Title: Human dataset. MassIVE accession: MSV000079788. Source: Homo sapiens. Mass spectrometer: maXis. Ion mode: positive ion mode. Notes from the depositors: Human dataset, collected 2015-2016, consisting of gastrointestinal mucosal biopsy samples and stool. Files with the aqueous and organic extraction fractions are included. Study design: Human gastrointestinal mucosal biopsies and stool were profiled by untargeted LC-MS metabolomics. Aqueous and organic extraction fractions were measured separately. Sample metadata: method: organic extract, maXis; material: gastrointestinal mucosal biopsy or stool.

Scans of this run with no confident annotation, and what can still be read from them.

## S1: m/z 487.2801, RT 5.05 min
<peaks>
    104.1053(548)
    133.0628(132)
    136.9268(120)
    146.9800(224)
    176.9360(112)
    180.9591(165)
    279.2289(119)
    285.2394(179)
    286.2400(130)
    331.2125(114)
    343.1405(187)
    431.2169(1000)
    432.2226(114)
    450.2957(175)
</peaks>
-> Mass differences fit C4H8 to 431.2169. By mass alone: 104.1053 C5H14NO+.

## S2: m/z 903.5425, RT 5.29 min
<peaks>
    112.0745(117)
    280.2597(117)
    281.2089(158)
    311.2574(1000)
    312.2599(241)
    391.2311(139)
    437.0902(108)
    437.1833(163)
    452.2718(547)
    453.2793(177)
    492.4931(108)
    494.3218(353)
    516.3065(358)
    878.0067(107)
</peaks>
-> Probably LPE 16:1, C21H42NO7P, as [2M+H]+. This ion alone may not settle the call. Estimated probability 0.82.
Fragment ions: 112.0745 = C6H10NO+ | 280.2597 = C18H34NO+ | 281.2089 = C17H29O3+ | 516.3065 = C26H47NO7P+

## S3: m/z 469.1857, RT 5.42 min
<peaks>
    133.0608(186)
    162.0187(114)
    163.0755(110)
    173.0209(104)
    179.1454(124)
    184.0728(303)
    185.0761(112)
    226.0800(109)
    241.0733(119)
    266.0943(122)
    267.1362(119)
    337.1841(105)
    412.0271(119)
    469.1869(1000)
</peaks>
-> No annotation.
